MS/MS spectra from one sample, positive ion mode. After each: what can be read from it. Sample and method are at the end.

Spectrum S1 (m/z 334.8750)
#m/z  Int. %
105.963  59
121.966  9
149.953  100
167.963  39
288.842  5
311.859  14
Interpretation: Reads as inorganic or metal-containing ion. (p = 0.80).

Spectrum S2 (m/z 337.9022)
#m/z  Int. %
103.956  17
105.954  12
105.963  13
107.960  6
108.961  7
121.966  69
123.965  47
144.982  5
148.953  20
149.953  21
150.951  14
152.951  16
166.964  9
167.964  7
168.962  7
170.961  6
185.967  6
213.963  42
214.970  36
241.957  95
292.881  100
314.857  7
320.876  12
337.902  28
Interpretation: Best ion formula, uncertain: C9H10Br2NO3+. (p = 0.80).
Peak assignments: 213.963: C8H7BrO2+•; 214.970: C8H8BrO2+ (loss of CH2BrNO); 241.957: C9H7BrO3+•; 292.881: C8H7Br2O2+ (loss of CH3NO); 320.876: C9H7Br2O3+ (loss of NH3); 337.902: C9H10Br2NO3+ (precursor)

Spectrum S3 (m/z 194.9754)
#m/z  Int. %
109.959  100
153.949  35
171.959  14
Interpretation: Reads as inorganic or metal-containing ion. (p = 0.80).

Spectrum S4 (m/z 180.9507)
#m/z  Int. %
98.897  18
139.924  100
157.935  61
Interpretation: Reads as inorganic or metal-containing ion. (p = 0.80).

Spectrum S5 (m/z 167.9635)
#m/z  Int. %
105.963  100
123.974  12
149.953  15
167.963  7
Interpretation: Reads as inorganic or metal-containing ion. (p = 0.80).

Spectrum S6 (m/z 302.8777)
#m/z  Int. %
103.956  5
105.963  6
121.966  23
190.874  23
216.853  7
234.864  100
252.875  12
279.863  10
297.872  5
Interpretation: Reads as inorganic or metal-containing ion. (p = 0.80).

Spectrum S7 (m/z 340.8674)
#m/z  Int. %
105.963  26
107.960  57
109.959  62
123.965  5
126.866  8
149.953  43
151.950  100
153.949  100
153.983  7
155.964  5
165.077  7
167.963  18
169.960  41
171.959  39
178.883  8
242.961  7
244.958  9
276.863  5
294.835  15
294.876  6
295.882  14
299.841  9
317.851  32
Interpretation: Reads as inorganic or metal-containing ion. (p = 0.80).

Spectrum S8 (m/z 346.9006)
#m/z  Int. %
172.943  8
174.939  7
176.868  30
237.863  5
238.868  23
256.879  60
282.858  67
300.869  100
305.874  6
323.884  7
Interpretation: Reads as inorganic or metal-containing ion. (p = 0.80).

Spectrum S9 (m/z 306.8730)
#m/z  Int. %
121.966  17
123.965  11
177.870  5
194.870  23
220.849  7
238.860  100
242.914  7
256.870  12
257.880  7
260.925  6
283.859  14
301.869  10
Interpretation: Reads as inorganic or metal-containing ion. (p = 0.80).

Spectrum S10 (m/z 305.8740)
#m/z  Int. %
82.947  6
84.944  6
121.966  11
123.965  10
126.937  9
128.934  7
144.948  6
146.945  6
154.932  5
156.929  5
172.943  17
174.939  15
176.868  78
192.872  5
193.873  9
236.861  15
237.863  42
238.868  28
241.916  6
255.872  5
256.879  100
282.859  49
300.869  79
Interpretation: Reads as inorganic or metal-containing ion. (p = 0.80).

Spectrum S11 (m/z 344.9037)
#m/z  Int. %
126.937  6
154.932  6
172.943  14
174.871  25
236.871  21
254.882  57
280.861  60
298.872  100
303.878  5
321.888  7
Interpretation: Reads as inorganic or metal-containing ion. (p = 0.80).

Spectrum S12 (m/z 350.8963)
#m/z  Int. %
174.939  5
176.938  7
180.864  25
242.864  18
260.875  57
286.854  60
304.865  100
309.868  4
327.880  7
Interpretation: Reads as inorganic or metal-containing ion. (p = 0.80).

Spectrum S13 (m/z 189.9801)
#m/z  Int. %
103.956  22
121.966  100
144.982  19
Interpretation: Reads as inorganic or metal-containing ion. (p = 0.80).

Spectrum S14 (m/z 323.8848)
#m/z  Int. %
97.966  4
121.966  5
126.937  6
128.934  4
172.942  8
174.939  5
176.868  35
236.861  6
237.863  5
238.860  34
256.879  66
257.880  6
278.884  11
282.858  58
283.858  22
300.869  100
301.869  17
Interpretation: Reads as inorganic or metal-containing ion. (p = 0.80).

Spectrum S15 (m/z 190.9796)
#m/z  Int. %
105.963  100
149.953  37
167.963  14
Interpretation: Reads as inorganic or metal-containing ion. (p = 0.80).

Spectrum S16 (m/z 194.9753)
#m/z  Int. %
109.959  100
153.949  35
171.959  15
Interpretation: Reads as inorganic or metal-containing ion. (p = 0.80).

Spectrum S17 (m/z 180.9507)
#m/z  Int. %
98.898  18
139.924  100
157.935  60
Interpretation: Reads as inorganic or metal-containing ion. (p = 0.80).

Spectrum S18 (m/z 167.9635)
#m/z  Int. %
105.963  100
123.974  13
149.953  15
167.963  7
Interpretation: Reads as inorganic or metal-containing ion. (p = 0.80).

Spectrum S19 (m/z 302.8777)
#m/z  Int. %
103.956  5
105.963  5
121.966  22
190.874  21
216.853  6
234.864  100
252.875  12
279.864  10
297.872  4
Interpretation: Reads as inorganic or metal-containing ion. (p = 0.80).

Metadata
Mass spectrometer: Q Exactive
Preparation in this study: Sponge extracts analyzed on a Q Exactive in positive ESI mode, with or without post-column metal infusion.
Method: positive mode, Fe/Cu/Zn infusion
Material: sponge extract
Study: 06102022 QE pos-mode
Repository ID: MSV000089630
